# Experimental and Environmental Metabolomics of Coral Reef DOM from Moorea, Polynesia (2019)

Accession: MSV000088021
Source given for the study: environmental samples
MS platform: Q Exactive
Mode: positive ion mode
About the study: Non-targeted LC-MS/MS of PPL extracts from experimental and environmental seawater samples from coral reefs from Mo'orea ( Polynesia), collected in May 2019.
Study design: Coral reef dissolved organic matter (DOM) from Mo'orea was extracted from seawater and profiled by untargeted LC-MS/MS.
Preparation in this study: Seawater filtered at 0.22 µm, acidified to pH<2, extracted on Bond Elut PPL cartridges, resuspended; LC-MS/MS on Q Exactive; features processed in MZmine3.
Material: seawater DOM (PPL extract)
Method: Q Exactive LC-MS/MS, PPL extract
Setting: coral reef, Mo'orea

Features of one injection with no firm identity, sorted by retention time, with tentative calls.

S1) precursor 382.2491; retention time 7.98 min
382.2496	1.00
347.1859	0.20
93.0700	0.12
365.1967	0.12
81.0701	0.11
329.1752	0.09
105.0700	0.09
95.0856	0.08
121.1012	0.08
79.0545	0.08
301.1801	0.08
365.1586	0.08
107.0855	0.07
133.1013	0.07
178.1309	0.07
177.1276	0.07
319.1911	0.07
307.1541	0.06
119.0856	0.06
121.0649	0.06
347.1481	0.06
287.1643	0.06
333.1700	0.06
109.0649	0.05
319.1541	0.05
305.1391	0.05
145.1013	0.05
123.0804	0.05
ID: Small ions: 145.1013 C11H13+, 133.1013 C10H13+, 123.0804 C8H11O+, 121.1012 C9H13+, 121.0649 C8H9O+, 119.0856 C9H11+, 109.0649 C7H9O+, 107.0855 C8H11+, 105.0700 C8H9+, 95.0856 C7H11+, 93.0700 C7H9+, 81.0701 C6H9+, 79.0545 C6H7+.

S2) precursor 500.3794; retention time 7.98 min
117.0911	1.00 C6H13O2+
175.1331	0.42 C9H19O3+
115.0755	0.20 C6H11O2+
233.1749	0.18 C12H25O4+
109.0651	0.09 C7H9O+
483.3526	0.09 C24H51O9+ loss of NH3
97.0650	0.08 C6H9O+
99.0442	0.08 C5H7O2+
123.0805	0.08 C8H11O+
119.0854	0.07 C9H11+
99.0805	0.07 C6H11O+
192.1382	0.07 C12H18NO+
135.0806	0.07 C9H11O+
101.0962	0.06 C6H13O+
121.1012	0.06 C9H13+
149.0961	0.06 C10H13O+
161.0962	0.06 C11H13O+
173.0959	0.06 C12H13O+
133.1013	0.06 C10H13+
121.0650	0.06 C8H9O+
165.0913	0.06 C10H13O2+
107.0854	0.06 C8H11+
433.1833	0.06
451.1996	0.06
81.0700	0.06 C6H9+
167.0706	0.06 C9H11O3+
177.0914	0.05 C11H13O2+
137.0960	0.05 C9H13O+
ID: Likely PPG (8), CC(O)COC(C)COC(C)COC(C)COC(C)COC(C)COC(C)COC(C)CO or a close isomer (C24H50O9, [M+NH4]+). (p = 0.81).
Chance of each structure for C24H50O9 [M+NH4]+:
- PPG (8), CC(O)COC(C)COC(C)COC(C)COC(C)COC(C)COC(C)COC(C)CO (21%)
- none of these (79%)

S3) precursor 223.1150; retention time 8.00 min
223.1151	1.00 precursor
177.0734	0.61 C11H13S+ loss of C2H6O
163.0578	0.23 C10H11S+ loss of C3H8O
109.1013	0.19 C8H13+
172.1248	0.14 C13H16+•
176.0656	0.13 C11H12S+•
149.0421	0.11 C9H9S+ loss of C4H10O
205.1045	0.10 C13H17S+ loss of H2O
163.1118	0.07 C11H15O+ loss of C2H4S
206.1126	0.06 C13H18S+•
162.0500	0.05
190.0811	0.04
107.0856	0.04 C8H11+
145.1013	0.04 C11H13+ loss of C2H6OS
191.1066	0.04
121.1012	0.04 C9H13+
205.1227	0.03
119.0857	0.03 C9H11+
149.0240	0.03
173.1329	0.03 C13H17+ loss of H2OS
177.1268	0.03 C12H17O+ loss of CH2S
149.0961	0.03 C10H13O+ loss of C3H6S
135.1169	0.03 C10H15+ loss of C3H4OS
165.0734	0.03 C10H13S+ loss of C3H6O
149.0597	0.03
157.1015	0.03 C12H13+ loss of CH6OS
159.1170	0.03 C12H15+ loss of CH4OS
165.0912	0.03
ID: C13H19OS+; most likely C13H18OS as [M+H]+. No structure assigned. (p = 0.82)

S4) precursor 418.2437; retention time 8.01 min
224.1648	1.00 C13H22NO2+
206.1542	0.44 C13H20NO+
238.1805	0.14 C14H24NO2+
294.1703	0.11
326.1966	0.06 C17H28NO5+ loss of C3H8O3
201.1121	0.06 C10H17O4+
103.0391	0.06 C4H7O3+
164.1072	0.05 C10H14NO+
195.1382	0.05 C12H19O2+
192.1382	0.05 C12H18NO+
129.0547	0.03
ID: Best ion formula, uncertain: C20H36NO8+. (p = 0.74)

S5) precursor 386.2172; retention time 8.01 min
224.1647	1.00 C13H22NO2+
206.1541	0.70 C13H20NO+
203.1068	0.38 C13H15O2+
235.1332	0.32 C14H19O3+
175.1118	0.28 C12H15O+
351.1807	0.25 C19H27O6+ loss of H2O + NH3
319.1543	0.22 C18H23O5+ loss of CH9NO2
337.1654	0.21 C18H25O6+ loss of CH7NO
337.1282	0.16
291.1594	0.16 C17H23O4+ loss of C2H9NO3
301.1437	0.15 C18H21O4+ loss of CH11NO3
259.1330	0.15 C16H19O3+
273.1489	0.15 C17H21O3+
161.0961	0.14 C11H13O+
107.0855	0.14 C8H11+
267.1586	0.14 C15H23O4+
333.1696	0.13 C19H25O5+ loss of 2 H2O + NH3
217.1227	0.13
277.1438	0.12 C16H21O4+
294.1706	0.12 C16H24NO4+ loss of C3H8O3
291.1230	0.12 C16H19O5+ loss of C3H13NO2
164.1072	0.12 C10H14NO+
323.1859	0.12 C18H27O5+ loss of CH5NO2
123.0803	0.11 C8H11O+
277.1076	0.11
309.1701	0.11 C17H25O5+ loss of C2H7NO2
305.1750	0.11 C18H25O4+ loss of CH7NO3
369.1952	0.11
ID: C19H32NO7+; most likely C19H31NO7 as [M+H]+. No structure assigned. (p = 0.87)

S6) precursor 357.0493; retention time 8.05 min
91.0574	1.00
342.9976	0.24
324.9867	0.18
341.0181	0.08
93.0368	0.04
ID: Formula candidates: C15H18ClN2O2S2+ (score 0.13, explains 72%).

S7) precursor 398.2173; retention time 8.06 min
359.0287	1.00
363.1801	0.95 C20H27O6+ loss of H2O + NH3
349.1650	0.61 C19H25O6+ loss of CH7NO
381.1909	0.58 C20H29O7+ loss of NH3
303.1594	0.50 C18H23O4+ loss of C2H9NO3
331.1543	0.47 C19H23O5+ loss of CH9NO2
91.0577	0.46
345.1696	0.45 C20H25O5+ loss of 2 H2O + NH3
335.1856	0.45 C19H27O5+ loss of CH5NO2
317.1749	0.41 C19H25O4+ loss of CH7NO3
285.1486	0.40 C18H21O3+
243.1378	0.33
321.1699	0.32 C18H25O5+ loss of C2H7NO2
257.1533	0.31 C17H21O2+
345.2070	0.30
271.1331	0.30 C17H19O3+
289.1436	0.28 C17H21O4+
83.0494	0.27 C5H7O+
363.2183	0.27
107.0856	0.27 C8H11+
145.1011	0.27 C11H13+
349.1271	0.26
119.0856	0.26 C9H11+
109.1013	0.24 C8H13+
171.1171	0.23 C13H15+
303.1230	0.23 C17H19O5+ loss of C3H13NO2
123.0804	0.23 C8H11O+
99.0441	0.23 C5H7O2+
ID: C20H32NO7+; most likely C20H28O7 as [M+NH4]+. No structure assigned. (p = 0.96)

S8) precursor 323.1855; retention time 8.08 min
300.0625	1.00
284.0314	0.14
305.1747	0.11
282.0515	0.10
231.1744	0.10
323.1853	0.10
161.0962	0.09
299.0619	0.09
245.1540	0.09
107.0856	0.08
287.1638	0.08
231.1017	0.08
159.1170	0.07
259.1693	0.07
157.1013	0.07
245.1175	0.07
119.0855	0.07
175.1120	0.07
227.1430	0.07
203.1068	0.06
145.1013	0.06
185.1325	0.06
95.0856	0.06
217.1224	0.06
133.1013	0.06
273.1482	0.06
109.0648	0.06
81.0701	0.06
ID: Best ion formula, uncertain: C18H27O5+. Some main peaks are unassigned, so the spectrum may be mixed.

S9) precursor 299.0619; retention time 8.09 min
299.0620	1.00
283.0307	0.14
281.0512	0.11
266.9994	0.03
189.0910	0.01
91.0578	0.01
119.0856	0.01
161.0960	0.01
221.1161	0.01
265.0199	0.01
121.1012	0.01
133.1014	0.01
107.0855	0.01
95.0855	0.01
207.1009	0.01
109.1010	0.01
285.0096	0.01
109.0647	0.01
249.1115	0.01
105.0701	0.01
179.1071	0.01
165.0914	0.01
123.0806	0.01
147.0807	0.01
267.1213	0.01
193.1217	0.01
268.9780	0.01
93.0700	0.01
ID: Mass differences fit H2O to 281.0512. Small ions: 109.0647 C7H9O+, 95.0855 C7H11+.

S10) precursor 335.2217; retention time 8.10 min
317.2118	1.00 C20H29O3+ loss of H2O
300.0625	0.70
299.2012	0.51 C20H27O2+ loss of 2 H2O
335.2221	0.49 precursor
305.2115	0.43 C19H29O3+ loss of CH2O
219.1382	0.39 C14H19O2+
205.1226	0.36 C13H17O2+
95.0856	0.34 C7H11+
173.1327	0.32 C13H17+
243.1382	0.29
159.1171	0.29 C12H15+
119.0857	0.26 C9H11+
317.1754	0.24
171.1169	0.22 C13H15+
133.1013	0.21 C10H13+
109.1013	0.20 C8H13+
217.1226	0.20 C14H17O2+
81.0701	0.19 C6H9+
107.0855	0.19 C8H11+
187.1118	0.19 C13H15O+
145.1013	0.18 C11H13+
121.1012	0.17 C9H13+
257.1541	0.17 C17H21O2+ loss of C3H10O2
157.1015	0.17 C12H13+
199.1482	0.17 C15H19+
281.1904	0.16 C20H25O+ loss of 3 H2O
197.1328	0.16
261.1490	0.16 C16H21O3+ loss of C4H10O
ID: C20H31O4+; most likely C20H30O4 as [M+H]+. No structure assigned. (p = 0.82)

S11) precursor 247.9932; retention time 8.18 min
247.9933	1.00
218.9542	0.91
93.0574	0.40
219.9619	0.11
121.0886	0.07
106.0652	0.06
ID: Formula candidates: C12H7ClNOS+ (score 0.82, explains 76%). If right, neutral C12H6ClNOS, [M+H]+. Mass differences fit C2H4 to 219.9619.

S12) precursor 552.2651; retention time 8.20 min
155.0704	1.00 C8H11O3+
87.0442	0.40 C4H7O2+
259.1177	0.29 C12H19O6+
173.0815	0.22 C8H13O4+
191.0915	0.12 C8H15O5+
345.1548	0.12 C16H25O8+
277.1286	0.10 C12H21O7+
105.0549	0.08 C4H9O3+
241.1058	0.07
363.1639	0.07
89.0598	0.06 C4H9O2+
99.0443	0.05 C5H7O2+
119.0856	0.05 C9H11+
121.1013	0.05 C9H13+
95.0492	0.05 C6H7O+
107.0855	0.05 C8H11+
93.0700	0.04 C7H9+
135.0803	0.04 C9H11O+
145.1017	0.04 C11H13+
95.0858	0.04 C7H11+
133.1015	0.04 C10H13+
133.0860	0.04 C6H13O3+ from *C(C)OC(=O)CC(C)O
149.0965	0.04
173.0964	0.04
109.0649	0.04
109.1012	0.04
147.0805	0.04
517.2428	0.04
ID: [M+NH4]+ of C24H38O13, probably CC(O)CC(=O)OC(C)CC(=O)OC(C)CC(=O)OC(C)CC(=O)OC(C)CC(=O)OC(C)CC(=O)O. (p = 0.73).
Chance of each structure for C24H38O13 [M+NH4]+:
- CC(O)CC(=O)OC(C)CC(=O)OC(C)CC(=O)OC(C)CC(=O)OC(C)CC(=O)OC(C)CC(=O)O (73%)
- none of these (27%)

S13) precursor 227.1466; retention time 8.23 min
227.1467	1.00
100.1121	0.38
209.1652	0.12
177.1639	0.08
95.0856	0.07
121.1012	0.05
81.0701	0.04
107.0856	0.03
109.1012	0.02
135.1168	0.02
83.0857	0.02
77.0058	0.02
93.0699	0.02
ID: Ion formula C13H23OS+; adduct and structure open. A better scan would help confirm this.

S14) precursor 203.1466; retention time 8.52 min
203.1466	1.00 precursor
97.1013	0.17 C7H13+
83.0857	0.13 C6H11+
77.0058	0.12 C2H5OS+
95.0856	0.07 C7H11+
91.0213	0.05 C3H7OS+
101.0421	0.04 C5H9S+
115.0578	0.04 C6H11S+ loss of C5H12O
81.0701	0.04 C6H9+
85.1013	0.04 C6H13+
119.0528	0.04 C5H11OS+ loss of C6H12
87.0264	0.04 C4H7S+
111.1170	0.04 C8H15+ loss of C3H8OS
105.0370	0.03 C4H9OS+ loss of C7H14
109.1013	0.03 C8H13+ loss of C3H10OS
133.0683	0.03 C6H13OS+ loss of C5H10
143.0859	0.02
157.1014	0.02
147.0836	0.02 C7H15OS+ loss of C4H8
129.0736	0.02 C7H13S+ loss of C4H10O
111.0807	0.02 C7H11O+ loss of C4H12S
189.1125	0.01
175.1119	0.01
161.0965	0.01
185.1347	0.01
185.0960	0.01
119.0857	0.01
105.0699	0.01
ID: C11H23OS+; most likely C11H22OS as [M+H]+. No structure assigned. (p = 0.73)

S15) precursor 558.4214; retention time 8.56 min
117.0911	1.00 C6H13O2+
175.1331	0.43 C9H19O3+
233.1749	0.17 C12H25O4+
115.0755	0.12 C6H11O2+
99.0805	0.06 C6H11O+
291.2173	0.04
541.3931	0.04
97.0650	0.03
101.0962	0.03
ID: [M+NH4]+ of C27H56O10; best candidate, uncertain: PPG (9), CC(O)COC(C)COC(C)COC(C)COC(C)COC(C)COC(C)COC(C)COC(C)CO. Likely class: Organooxygen compounds. (p = 0.66).
Chance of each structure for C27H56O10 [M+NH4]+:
- PPG (9), CC(O)COC(C)COC(C)COC(C)COC(C)COC(C)COC(C)COC(C)COC(C)CO (66%)
- none of these (34%)

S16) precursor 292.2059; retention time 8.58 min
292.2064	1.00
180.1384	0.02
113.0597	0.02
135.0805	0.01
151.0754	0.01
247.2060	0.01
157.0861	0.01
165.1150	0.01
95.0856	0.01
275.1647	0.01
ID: Small ions: 95.0856 C7H11+.

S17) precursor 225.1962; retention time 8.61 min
225.1962	1.00 precursor
100.1121	0.36 C6H14N+ from *NC1CCCCC1
143.1180	0.07 C7H15N2O+ from *NC(=O)NC1CCCCC1
149.0598	0.06
83.0856	0.05 C6H11+ from *C1CCCCC1
165.0910	0.04
105.0335	0.03 C7H5O+
193.1225	0.02
147.1169	0.02 C11H15+ loss of C2H10N2O
165.1277	0.02 C11H17O+ loss of C2H8N2
109.1012	0.02 C8H13+
121.1011	0.02 C9H13+
123.0806	0.02 C8H11O+
207.1379	0.02
107.0856	0.02 C8H11+
109.0649	0.02 C7H9O+
119.0856	0.02 C9H11+
105.0700	0.01
133.1012	0.01
149.0962	0.01
151.0756	0.01
95.0856	0.01
193.0862	0.01
ID: [M+H]+ of C13H24N2O, probably Dicyclohexylurea, O=C(NC1CCCCC1)NC1CCCCC1. (p = 0.70).
Chance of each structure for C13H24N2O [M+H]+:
- Dicyclohexylurea, O=C(NC1CCCCC1)NC1CCCCC1 (70%)
- none of these (30%)

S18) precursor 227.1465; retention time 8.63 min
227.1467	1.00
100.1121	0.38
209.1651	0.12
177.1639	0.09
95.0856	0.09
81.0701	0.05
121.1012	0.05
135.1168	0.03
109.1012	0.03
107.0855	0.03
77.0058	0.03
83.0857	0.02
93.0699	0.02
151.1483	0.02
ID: Ion formula C13H23OS+; adduct and structure open. A better scan would help confirm this.

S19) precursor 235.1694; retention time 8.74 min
235.1690	1.00 precursor
175.0575	0.90
161.0422	0.76
175.1119	0.42 C12H15O+ loss of C3H8O
161.0963	0.40 C11H13O+ loss of C4H10O
217.1588	0.36 C15H21O+ loss of H2O
133.1012	0.34 C10H13+
147.1170	0.32 C11H15+ loss of C4H8O2
119.0856	0.29 C9H11+
121.1013	0.28 C9H13+
109.1012	0.27 C8H13+
189.1640	0.27 C14H21+ loss of CH2O2
149.0964	0.25 C10H13O+ loss of C5H10O
95.0856	0.24 C7H11+
151.0757	0.21 C9H11O2+ loss of C6H12
203.1068	0.20
151.1119	0.19 C10H15O+ loss of C5H8O
105.0700	0.19 C8H9+
107.0856	0.18 C8H11+
217.1227	0.18
175.0748	0.18
157.1016	0.17 C12H13+ loss of C3H10O2
217.1041	0.17
207.1382	0.16 C13H19O2+ loss of C2H4
159.1169	0.16 C12H15+ loss of C3H8O2
189.1279	0.16 C13H17O+ loss of C2H6O
189.0730	0.15
131.0855	0.15 C10H11+
ID: Ion formula C15H23O2+; adduct and structure open. (p = 1.00)
